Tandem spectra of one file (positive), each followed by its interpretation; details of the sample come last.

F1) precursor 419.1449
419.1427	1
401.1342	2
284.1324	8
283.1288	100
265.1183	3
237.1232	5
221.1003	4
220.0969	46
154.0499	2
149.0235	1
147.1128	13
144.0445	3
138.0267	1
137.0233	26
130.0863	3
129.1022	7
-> Likely formula C20H22N2O8 ([M+H]+, ion C20H23N2O8+). Likely class: Benzene and substituted derivatives. RT = 3.9 min.
Possible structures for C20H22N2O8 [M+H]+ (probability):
  Azotochelin, O=C(NCCCCC(NC(=O)c1cccc(O)c1O)C(=O)O)c1cccc(O)c1O, p=0.46
  methyl (2S)-2,5-bis[(2,3-dihydroxybenzoyl)amino]pentanoate, COC(=O)C(CCCNC(=O)c1cccc(O)c1O)NC(=O)c1cccc(O)c1O, p=0.18
  2-amino-6-[bis(2,3-dihydroxybenzoyl)amino]hexanoic acid, NC(CCCCN(C(=O)c1cccc(O)c1O)C(=O)c1cccc(O)c1O)C(=O)O, p=0.03
  something else, p=0.33
Peaks:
  137.0233 C7H5O3+
  147.1128 C6H15N2O2+
  220.0969 C12H14NO3+
  237.1232 C12H17N2O3+
  283.1288 C13H19N2O5+
  419.1427 C20H23N2O8+ (precursor)

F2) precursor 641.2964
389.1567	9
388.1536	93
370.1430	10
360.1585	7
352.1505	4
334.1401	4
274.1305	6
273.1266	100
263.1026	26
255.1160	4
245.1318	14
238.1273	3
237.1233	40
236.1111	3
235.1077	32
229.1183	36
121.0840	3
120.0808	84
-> Ion formula probably C36H41N4O7+. RT = 4.1 min.
Possible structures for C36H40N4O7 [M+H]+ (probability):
  COc1c(C23CCN(C)C4CCC(=O)N(c5c(O)cccc52)C43O)cc2c(c1O)N(C)C1C=CC34CCCN5CCC21C53OC(=O)C4, p=0.18
  COc1c(O)c(C23CCN(C)C4CCC(=O)N(c5c(O)cccc52)C43O)cc2c1N(C)C1C=CC34CCCN5CCC21C53OC(=O)C4, p=0.08
  something else, p=0.74
Peaks:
  120.0808 C8H10N+
  229.1183 C10H17N2O4+
  235.1077 C12H15N2O3+
  237.1233 C12H17N2O3+
  245.1318 C19H17+
  255.1160 C20H15+
  263.1026 C13H15N2O4+
  273.1266 C20H17O+
  334.1401 C16H20N3O5+
  360.1585 C23H22NO3+
  370.1430 C24H20NO3+
  388.1536 C24H22NO4+

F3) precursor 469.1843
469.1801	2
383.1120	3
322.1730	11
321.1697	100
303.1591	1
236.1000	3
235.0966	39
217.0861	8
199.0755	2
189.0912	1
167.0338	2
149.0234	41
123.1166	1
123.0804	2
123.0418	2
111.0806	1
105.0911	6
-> Ion formula probably C26H29O8+. RT = 7.6 min.
Possible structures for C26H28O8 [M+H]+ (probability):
  CC1(C)COC(=O)c2ccccc2C(=O)OCC(C)(C)COC(=O)c2ccccc2C(=O)OC1, p=0.45
  CC1(C)COC(=O)c2cccc(c2)C(=O)OCC(C)(C)COC(=O)c2cccc(c2)C(=O)OC1, p=0.05
  something else, p=0.50
Peaks:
  105.0911 C5H13O2+
  149.0234 C8H5O3+
  217.0861 C13H13O3+
  235.0966 C13H15O4+
  321.1697 C18H25O5+

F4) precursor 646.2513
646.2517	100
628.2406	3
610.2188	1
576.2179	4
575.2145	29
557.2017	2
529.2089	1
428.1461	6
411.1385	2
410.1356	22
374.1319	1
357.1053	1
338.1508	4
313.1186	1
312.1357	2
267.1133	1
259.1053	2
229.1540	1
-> Formula: undetermined. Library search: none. RT = 4.1 min

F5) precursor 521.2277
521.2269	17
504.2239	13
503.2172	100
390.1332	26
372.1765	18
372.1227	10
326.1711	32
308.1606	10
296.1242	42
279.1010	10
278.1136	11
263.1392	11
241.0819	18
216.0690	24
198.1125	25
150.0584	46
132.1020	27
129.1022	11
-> Neutral losses: H2O to 503.2172. Small ions: 132.1020 C6H14NO2+. Ranked ion formulas (unconfirmed): C21H37N4O9S+, score 0.26. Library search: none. RT = 2.8 min

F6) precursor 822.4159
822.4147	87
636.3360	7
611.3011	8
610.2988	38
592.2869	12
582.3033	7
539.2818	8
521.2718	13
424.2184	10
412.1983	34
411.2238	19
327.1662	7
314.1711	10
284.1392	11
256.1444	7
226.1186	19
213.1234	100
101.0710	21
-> Small ions: 101.0710 C4H9N2O+. Formula: undetermined. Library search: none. RT = 2.9 min

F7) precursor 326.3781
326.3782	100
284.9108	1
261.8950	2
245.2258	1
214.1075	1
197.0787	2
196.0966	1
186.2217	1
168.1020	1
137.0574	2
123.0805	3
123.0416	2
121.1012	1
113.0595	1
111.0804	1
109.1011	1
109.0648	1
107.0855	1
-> Ion formula probably C22H48N+. RT = 7.6 min

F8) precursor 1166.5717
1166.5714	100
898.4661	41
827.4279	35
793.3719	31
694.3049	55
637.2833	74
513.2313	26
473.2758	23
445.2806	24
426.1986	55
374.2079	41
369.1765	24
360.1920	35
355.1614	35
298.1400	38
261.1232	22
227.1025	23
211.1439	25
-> Formula: undetermined. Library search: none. RT = 3.2 min

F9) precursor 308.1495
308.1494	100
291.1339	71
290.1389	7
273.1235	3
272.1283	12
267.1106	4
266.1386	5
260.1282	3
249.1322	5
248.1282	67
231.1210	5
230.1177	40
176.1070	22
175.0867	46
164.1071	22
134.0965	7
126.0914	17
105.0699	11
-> Composition C16H22NO5+; not identified further. RT = 2.8 min.
Peaks:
  105.0699 C8H9+
  126.0914 C7H12NO+
  134.0965 C9H12N+
  164.1071 C10H14NO+
  176.1070 C11H14NO+
  230.1177 C14H16NO2+ (loss of C2H6O3)
  248.1282 C14H18NO3+ (loss of C2H4O2)
  260.1282 C15H18NO3+ (loss of CH4O2)
  266.1386 C14H20NO4+ (loss of C2H2O)
  272.1283 C16H18NO3+ (loss of 2 H2O)
  290.1389 C16H20NO4+ (loss of H2O)
  308.1494 C16H22NO5+ (precursor)

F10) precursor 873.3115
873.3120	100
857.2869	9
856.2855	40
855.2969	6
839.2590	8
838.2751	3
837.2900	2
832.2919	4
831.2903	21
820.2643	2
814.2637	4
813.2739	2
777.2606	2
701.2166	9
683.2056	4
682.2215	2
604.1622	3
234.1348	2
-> Ion formula probably C38H54N6NaO12S2+. This ion alone may not settle the call. RT = 3.0 min.
Peaks:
  814.2637 C37H49N3NaO12S2+ (loss of CH5N3)
  831.2903 C37H52N4NaO12S2+ (loss of CH2N2)
  856.2855 C38H51N5NaO12S2+ (loss of NH3)
  873.3120 C38H54N6NaO12S2+ (precursor)

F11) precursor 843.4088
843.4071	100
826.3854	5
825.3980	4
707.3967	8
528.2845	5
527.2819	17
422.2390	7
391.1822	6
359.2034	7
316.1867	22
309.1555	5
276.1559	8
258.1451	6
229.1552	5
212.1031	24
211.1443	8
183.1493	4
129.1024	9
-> Neutral losses: NH3 to 826.3854, H2O to 825.3980. Formula: undetermined. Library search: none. RT = 2.7 min

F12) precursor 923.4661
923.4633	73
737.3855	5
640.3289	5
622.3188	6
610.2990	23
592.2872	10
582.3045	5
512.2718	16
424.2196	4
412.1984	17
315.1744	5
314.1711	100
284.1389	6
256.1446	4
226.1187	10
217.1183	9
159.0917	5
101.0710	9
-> Small ions: 159.0917 C10H11N2+, 101.0710 C4H9N2O+. Formula: undetermined. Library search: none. RT = 2.8 min

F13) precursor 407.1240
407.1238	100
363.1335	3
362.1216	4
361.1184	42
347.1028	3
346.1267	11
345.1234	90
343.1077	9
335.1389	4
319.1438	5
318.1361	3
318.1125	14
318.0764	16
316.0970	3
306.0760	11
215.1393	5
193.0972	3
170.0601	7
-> Likely formula C22H18N2O6 ([M+H]+, ion C22H19N2O6+). RT = 3.8 min.
Possible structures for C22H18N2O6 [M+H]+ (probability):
  CCC1(O)C(=O)OCc2c1cc1n(c2=O)CC(=C2C(=O)N(C)c3ccccc32)C1=O, p=0.10
  CCC1(O)C(=O)OCc2c1cc1n(c2=O)CC(=C2C(=O)Nc3c(C)cccc32)C1=O, p=0.07
  CCC1(O)C(=O)OCc2c1cc1n(c2=O)CC(=C2C(=O)Nc3ccc(C)cc32)C1=O, p=0.06
  CCC1(O)C(=O)OCc2c1cc1n(c2=O)Cc2cc3c4c(ccc3nc2-1)OC(O)C4, p=0.06
  something else, p=0.71
Peaks:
  170.0601 C11H8NO+
  306.0760 C18H12NO4+
  318.0764 C19H12NO4+ (loss of C3H7NO2)
  318.1125 C20H16NO3+ (loss of C2H3NO3)
  319.1438 C20H19N2O2+ (loss of C2O4)
  335.1389 C20H19N2O3+ (loss of C2O3)
  343.1077 C21H15N2O3+ (loss of CH2O2 + H2O)
  345.1234 C21H17N2O3+ (loss of CH2O3)
  361.1184 C21H17N2O4+ (loss of CH2O2)
  407.1238 C22H19N2O6+ (precursor)

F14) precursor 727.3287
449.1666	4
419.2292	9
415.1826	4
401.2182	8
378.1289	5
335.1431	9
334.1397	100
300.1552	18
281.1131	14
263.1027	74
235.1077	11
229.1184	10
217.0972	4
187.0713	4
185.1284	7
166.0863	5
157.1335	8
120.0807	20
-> Ion formula probably C35H47N6O11+. RT = 3.8 min.
Possible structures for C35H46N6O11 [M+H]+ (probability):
  CCC(C)C(NC(=O)C(C)NC(=O)C(CC(=O)O)NC(=O)C(Cc1ccccc1)NC(=O)C(Cc1ccccc1)NC(=O)C(N)CC(=O)O)C(=O)O (in silico), p=0.08
  CCC(C)C(N)C(=O)NC(CC(=O)O)C(=O)NC(Cc1ccccc1)C(=O)NC(Cc1ccccc1)C(=O)NC(C)C(=O)NC(CC(=O)O)C(=O)O (in silico), p=0.04
  something else, p=0.88
Peaks:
  120.0807 C8H10N+
  157.1335 C8H17N2O+
  166.0863 C9H12NO2+
  185.1284 C9H17N2O2+
  187.0713 C7H11N2O4+
  217.0972 C12H13N2O2+
  235.1077 C12H15N2O3+
  300.1552 C13H22N3O5+
  334.1397 C16H20N3O5+
  415.1826 C17H27N4O8+
  449.1666 C20H25N4O8+

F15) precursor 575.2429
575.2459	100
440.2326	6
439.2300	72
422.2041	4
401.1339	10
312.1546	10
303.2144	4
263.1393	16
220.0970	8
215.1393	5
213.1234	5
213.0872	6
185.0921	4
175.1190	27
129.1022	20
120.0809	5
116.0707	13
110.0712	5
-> Small ions: 120.0809 C8H10N+, 116.0707 C5H10NO2+, 110.0712 C5H8N3+. Formula: undetermined. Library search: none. RT = 3.1 min

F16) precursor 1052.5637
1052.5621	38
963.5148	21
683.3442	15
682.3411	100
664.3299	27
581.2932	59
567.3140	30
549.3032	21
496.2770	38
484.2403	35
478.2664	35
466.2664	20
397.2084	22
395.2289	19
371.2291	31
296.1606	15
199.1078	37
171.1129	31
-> Ion formula probably C50H86NO22+. RT = 2.8 min.
Peaks:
  296.1606 C16H24O5+•
  371.2291 C16H35O9+
  395.2289 C18H35O9+
  397.2084 C17H33O10+
  466.2664 C21H40NO10+
  478.2664 C22H40NO10+
  484.2403 C20H38NO12+
  496.2770 C22H42NO11+
  581.2932 C30H45O11+
  664.3299 C31H52O15+•
  963.5148 C47H79O20+ (loss of C3H7NO2)
  1052.5621 C50H86NO22+ (precursor)

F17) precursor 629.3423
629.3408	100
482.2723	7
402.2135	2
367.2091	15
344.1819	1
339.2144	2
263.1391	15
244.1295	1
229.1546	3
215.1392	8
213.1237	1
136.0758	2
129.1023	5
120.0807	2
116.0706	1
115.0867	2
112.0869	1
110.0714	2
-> Ion formula probably C30H45N8O7+. RT = 2.9 min.
Peaks:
  110.0714 C5H8N3+
  112.0869 C5H10N3+
  115.0867 C5H11N2O+
  116.0706 C5H10NO2+
  120.0807 C8H10N+
  136.0758 C8H10NO+
  213.1237 C10H17N2O3+
  215.1392 C10H19N2O3+
  229.1546 C11H21N2O3+
  263.1391 C14H19N2O3+
  367.2091 C16H27N6O4+
  402.2135 C20H28N5O4+
  482.2723 C21H36N7O6+
  629.3408 C30H45N8O7+ (precursor)

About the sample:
Organism or sample type: Streptomyces sp.
MS platform: Q Exactive
Sample metadata: method: C18 reversed phase, positive mode DDA, Q Exactive; medium: ISP-2 agar; material: culture extract; time: 14 days; extract: methanol
Data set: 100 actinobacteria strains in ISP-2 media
